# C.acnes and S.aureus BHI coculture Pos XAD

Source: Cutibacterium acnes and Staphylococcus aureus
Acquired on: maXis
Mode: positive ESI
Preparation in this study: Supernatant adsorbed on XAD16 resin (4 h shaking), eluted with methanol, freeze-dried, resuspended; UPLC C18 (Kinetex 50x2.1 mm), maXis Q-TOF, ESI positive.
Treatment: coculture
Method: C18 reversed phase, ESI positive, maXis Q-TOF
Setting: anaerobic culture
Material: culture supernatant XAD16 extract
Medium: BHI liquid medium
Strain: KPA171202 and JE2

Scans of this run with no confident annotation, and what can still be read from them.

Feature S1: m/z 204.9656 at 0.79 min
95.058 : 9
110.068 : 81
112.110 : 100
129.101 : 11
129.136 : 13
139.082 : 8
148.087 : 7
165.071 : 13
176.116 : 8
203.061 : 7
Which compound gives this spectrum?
Unknown.

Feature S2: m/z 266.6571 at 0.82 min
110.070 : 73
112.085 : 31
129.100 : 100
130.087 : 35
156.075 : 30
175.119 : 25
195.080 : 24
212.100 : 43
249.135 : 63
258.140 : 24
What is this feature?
No annotation.

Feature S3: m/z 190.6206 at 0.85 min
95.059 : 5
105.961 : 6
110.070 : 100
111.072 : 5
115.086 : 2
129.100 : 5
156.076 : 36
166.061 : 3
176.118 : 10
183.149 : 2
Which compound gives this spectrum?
No annotation.

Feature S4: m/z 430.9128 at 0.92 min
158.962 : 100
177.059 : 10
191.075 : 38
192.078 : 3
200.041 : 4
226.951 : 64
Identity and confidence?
Probably not a sample metabolite as such: salt cluster ion, C6O6F9Na4+.

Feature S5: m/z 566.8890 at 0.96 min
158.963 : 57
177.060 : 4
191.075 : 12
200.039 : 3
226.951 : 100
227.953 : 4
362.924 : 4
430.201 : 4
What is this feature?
Reads as inorganic or metal-containing ion. This scan alone may not settle the call.

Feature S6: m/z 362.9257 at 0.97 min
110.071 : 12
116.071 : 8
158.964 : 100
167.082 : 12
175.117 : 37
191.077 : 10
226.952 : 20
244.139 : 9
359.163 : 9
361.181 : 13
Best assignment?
Probably not a sample metabolite as such: salt cluster ion, C5HO6F6Na4+. This scan alone may not settle the call.

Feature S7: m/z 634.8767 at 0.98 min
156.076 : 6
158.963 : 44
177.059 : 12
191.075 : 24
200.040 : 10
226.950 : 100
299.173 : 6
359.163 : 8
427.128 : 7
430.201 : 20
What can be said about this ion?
Reads as inorganic or metal-containing ion. This scan alone may not settle the call.

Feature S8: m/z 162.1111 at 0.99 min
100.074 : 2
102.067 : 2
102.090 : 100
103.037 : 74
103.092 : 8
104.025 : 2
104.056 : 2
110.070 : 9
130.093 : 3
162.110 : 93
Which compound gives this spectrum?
Neutral losses: C3H9N to 103.037, C2H4O2 to 102.090.

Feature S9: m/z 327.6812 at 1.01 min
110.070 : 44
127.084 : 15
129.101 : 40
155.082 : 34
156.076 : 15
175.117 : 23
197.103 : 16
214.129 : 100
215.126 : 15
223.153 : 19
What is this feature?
Unknown.

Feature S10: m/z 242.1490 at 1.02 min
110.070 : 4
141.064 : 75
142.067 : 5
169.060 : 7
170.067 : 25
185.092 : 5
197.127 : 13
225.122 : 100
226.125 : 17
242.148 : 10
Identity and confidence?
Best ion formula, uncertain: C11H20N3O3+.
Annotated peaks: 169.060 C7H9N2O3+ (C4H11N lost); 170.067 C7H10N2O3+•; 185.092 C8H13N2O3+ (C3H7N lost); 197.127 C10H17N2O2+ (CH3NO lost); 225.122 C11H17N2O3+ (NH3 lost); 242.148 precursor
Ranked candidates for C11H19N3O3 [M+H]+: NCCCCC1NC(=O)C2CC(O)CN2C1=O (in silico) 11%; CC(C)CC1NC(=O)C(CCC(N)=O)NC1=O 8%; other 81%

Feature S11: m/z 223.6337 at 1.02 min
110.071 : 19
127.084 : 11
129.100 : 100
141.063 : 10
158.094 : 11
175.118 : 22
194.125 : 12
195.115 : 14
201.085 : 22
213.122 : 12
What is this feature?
No confident match or formula.

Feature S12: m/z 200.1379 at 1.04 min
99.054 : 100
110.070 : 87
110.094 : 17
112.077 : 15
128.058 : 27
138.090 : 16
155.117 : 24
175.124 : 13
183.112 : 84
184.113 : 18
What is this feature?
Best ion formula, uncertain: C9H18N3O2+. This spectrum alone may not be enough to confirm it.
Annotated peaks: 99.054 C4H7N2O+; 155.117 C8H15N2O+ (CH3NO lost); 183.112 C9H15N2O2+ (NH3 lost)
Ranked candidates for C9H17N3O2 [M+H]+: 3-(4-aminobutyl)-6-methylpiperazine-2,5-dione, CC1NC(=O)C(CCCCN)NC1=O 28%; other 72%

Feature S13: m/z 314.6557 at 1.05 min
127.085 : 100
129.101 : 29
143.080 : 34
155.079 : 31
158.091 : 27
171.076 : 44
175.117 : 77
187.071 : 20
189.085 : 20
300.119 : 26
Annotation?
Unassigned.

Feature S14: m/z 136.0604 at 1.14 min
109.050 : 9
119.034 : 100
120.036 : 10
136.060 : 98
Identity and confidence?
Best ion formula, uncertain: C4H10NO4+. Possibly formed in the source.
Annotated peaks: 109.050 C3H9O4+ (HCN lost); 119.034 C4H7O4+ (NH3 lost); 136.060 precursor

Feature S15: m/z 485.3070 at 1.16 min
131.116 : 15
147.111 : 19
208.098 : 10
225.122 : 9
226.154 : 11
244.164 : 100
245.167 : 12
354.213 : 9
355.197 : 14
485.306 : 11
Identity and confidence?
Ion C22H41N6O6+, likely [M+H]+ of C22H40N6O6; structure open.
Annotated peaks: 208.098 C14H12N2+•; 225.122 C11H17N2O3+; 226.154 C11H20N3O2+; 244.164 C11H22N3O3+; 354.213 C16H28N5O4+; 355.197 C16H27N4O5+; 485.306 precursor
